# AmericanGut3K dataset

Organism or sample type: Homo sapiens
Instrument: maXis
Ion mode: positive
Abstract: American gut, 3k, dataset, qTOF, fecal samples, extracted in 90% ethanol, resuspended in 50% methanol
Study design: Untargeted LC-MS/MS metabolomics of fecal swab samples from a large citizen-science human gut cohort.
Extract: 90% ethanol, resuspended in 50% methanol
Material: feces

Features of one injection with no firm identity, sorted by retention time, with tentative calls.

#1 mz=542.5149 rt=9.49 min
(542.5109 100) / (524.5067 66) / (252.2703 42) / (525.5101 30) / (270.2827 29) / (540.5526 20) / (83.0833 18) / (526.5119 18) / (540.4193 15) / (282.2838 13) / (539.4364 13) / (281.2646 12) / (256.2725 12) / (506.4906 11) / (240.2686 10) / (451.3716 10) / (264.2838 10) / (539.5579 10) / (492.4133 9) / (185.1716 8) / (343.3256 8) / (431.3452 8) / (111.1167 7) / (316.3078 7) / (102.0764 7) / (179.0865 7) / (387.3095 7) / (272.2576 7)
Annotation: Ion formula C33H68NO4+; adduct and structure open.

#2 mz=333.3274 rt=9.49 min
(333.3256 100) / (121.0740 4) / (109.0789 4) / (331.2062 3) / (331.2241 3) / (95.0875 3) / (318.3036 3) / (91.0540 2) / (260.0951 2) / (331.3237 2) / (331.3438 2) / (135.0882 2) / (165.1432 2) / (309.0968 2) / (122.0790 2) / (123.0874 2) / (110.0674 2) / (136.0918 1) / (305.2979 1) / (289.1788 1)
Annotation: Ion formula probably C22H41N2+. This scan alone may not settle the call.

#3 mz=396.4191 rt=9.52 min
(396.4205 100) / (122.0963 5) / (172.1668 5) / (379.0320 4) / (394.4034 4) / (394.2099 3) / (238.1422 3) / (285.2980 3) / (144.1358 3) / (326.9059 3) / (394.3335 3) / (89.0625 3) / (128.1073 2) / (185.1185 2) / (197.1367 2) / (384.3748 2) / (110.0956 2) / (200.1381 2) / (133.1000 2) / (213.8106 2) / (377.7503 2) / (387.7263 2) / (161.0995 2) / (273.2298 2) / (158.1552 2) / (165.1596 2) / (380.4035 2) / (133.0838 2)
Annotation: Ion formula probably C26H54NO+. This scan alone may not settle the call.

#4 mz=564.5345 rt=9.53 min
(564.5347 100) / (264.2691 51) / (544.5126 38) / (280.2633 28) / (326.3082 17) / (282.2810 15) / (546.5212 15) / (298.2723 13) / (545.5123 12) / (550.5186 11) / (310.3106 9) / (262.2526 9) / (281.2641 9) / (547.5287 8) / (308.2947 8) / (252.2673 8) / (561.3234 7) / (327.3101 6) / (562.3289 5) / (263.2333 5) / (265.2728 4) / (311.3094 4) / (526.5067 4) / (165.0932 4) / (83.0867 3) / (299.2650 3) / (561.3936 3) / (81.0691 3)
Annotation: Ion formula C36H70NO3+; adduct and structure open.

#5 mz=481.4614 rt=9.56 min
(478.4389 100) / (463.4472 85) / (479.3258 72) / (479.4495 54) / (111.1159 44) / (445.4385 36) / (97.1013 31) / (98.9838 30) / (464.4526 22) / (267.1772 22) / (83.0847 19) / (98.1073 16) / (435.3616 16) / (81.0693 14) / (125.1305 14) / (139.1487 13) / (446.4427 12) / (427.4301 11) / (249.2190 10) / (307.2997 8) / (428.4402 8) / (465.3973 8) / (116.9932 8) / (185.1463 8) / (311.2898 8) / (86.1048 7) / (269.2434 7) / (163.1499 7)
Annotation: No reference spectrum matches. No confident formula. Mass differences fit 2 H2O to 445.4385. Low-mass fragments fit 97.1013 C7H13+, 81.0693 C6H9+.

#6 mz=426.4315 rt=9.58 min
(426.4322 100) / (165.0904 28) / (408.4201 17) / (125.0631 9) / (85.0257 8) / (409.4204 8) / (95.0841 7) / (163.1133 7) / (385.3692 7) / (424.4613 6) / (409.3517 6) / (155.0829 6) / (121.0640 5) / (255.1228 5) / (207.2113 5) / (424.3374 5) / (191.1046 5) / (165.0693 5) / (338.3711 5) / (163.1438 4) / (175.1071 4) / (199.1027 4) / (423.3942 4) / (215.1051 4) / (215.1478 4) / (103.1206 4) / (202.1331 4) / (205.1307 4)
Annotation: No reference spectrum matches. No confident formula. Mass differences fit H2O to 408.4201. Low-mass fragments fit 163.1438 C7H19N2O2+, 121.0640 C8H9O+.

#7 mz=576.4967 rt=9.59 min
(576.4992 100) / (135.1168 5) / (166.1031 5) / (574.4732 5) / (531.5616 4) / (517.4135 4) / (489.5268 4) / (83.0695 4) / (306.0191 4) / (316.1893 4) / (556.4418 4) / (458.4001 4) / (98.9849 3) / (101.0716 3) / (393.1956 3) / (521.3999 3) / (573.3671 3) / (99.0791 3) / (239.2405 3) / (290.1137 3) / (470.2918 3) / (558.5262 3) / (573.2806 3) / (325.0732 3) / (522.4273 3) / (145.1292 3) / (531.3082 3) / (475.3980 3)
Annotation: Ion formula probably C36H66NO4+. This scan alone may not settle the call.

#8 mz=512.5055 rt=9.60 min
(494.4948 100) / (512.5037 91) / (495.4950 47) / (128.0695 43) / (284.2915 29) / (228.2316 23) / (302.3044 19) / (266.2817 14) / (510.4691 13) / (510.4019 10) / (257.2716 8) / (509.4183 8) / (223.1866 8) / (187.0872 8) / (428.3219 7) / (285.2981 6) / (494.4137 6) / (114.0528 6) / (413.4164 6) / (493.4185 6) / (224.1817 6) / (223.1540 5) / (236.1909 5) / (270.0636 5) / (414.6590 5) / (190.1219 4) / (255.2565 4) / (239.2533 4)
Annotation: Ion formula C32H66NO3+; adduct and structure open. This scan alone may not settle the call.

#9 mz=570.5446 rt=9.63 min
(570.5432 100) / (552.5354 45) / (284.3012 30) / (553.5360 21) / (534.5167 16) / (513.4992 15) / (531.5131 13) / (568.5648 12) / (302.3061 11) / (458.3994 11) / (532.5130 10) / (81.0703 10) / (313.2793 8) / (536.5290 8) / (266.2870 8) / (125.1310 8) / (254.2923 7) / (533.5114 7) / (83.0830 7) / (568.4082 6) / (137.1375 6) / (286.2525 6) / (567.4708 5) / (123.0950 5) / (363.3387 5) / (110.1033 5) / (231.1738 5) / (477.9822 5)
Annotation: Ion formula probably C35H72NO4+.

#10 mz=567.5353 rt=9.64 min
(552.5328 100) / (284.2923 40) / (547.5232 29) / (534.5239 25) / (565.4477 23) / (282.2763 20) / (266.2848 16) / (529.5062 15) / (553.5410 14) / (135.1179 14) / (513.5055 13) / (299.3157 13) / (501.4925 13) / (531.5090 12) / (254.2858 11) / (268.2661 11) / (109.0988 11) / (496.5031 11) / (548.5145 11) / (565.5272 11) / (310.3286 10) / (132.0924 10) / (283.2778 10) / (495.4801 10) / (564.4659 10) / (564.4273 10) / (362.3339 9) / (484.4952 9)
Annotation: Ion formula C36H71O4+; adduct and structure open. This scan alone may not settle the call. Some main peaks are unassigned, so the spectrum may be mixed.

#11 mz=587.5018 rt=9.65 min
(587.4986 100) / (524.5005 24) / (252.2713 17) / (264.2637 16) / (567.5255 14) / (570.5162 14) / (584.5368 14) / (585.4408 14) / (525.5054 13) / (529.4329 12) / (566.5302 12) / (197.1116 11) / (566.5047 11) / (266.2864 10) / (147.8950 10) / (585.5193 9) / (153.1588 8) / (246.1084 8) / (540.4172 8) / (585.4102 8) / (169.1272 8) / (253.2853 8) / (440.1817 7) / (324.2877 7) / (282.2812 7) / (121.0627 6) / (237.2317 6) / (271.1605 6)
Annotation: Ion formula probably C36H68NaO4+. Another ion of the same compound would help confirm this. Some main peaks are unassigned, so the spectrum may be mixed.

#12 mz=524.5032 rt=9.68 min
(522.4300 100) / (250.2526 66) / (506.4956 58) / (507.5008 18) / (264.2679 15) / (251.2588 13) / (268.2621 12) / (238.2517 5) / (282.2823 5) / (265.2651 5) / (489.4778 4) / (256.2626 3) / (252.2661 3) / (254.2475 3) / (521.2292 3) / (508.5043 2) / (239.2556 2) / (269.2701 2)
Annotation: Ion formula C33H66NO3+; adduct and structure open.

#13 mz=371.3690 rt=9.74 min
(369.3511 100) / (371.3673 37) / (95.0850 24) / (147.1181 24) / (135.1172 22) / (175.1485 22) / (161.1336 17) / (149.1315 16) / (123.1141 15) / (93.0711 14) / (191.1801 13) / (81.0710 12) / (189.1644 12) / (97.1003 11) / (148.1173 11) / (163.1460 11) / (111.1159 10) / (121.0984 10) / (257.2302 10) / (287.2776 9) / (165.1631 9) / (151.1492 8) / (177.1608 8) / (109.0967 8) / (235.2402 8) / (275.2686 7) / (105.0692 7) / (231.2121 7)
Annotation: Ion formula probably C27H47+.

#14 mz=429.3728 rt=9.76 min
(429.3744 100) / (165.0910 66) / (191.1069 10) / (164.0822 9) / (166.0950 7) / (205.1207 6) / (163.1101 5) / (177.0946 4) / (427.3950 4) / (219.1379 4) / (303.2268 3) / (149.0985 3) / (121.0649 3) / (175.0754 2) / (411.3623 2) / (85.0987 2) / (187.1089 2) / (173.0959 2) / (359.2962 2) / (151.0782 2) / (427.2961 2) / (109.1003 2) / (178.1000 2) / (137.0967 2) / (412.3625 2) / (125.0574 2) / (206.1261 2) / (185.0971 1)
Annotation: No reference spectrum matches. Ranked ion formulas (unconfirmed): C29H49O2+ (37% of fragment height). If C29H49O2+: peaks explained: 219.1379 C14H19O2+, 191.1069 C12H15O2+, 165.0910 C10H13O2+.

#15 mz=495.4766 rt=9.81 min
(477.4660 100) C32H61O2+ / (459.4600 57) / (97.1011 54) C7H13+ / (478.4702 42) / (460.4566 35) / (111.1159 33) C8H15+ / (98.9836 24) / (83.0848 22) C6H11+ / (81.0702 21) C6H9+ / (149.1311 19) C11H17+ / (121.1020 15) / (126.1348 14) / (95.0859 14) C7H11+ / (127.1486 14) C9H19+ / (175.1452 13) / (112.1225 13) / (139.1458 12) / (123.1165 12) C9H15+ / (492.4477 12) / (153.1636 11) C11H21+ / (308.3422 11) / (267.1751 11) / (98.1060 10) / (223.2062 10) / (177.1625 10) C13H21+ / (135.1167 10) C10H15+ / (147.1152 10) / (183.1360 9)
Annotation: Ion formula probably C32H63O3+. Likely class: Fatty Acyls. (p = 0.57)
